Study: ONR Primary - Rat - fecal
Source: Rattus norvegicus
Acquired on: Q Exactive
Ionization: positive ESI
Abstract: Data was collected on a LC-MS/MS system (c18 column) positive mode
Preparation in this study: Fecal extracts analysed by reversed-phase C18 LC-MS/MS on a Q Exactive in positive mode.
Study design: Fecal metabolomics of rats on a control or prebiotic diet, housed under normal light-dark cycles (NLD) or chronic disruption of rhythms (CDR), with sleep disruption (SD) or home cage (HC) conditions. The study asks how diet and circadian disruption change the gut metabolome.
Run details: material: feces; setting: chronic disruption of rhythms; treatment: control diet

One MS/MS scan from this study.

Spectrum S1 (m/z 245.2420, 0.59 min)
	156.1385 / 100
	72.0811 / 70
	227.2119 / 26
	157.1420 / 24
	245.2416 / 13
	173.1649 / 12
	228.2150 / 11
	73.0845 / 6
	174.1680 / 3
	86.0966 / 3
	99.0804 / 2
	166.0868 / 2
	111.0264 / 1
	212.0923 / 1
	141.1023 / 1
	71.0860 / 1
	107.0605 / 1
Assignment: Formula: undetermined. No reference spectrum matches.
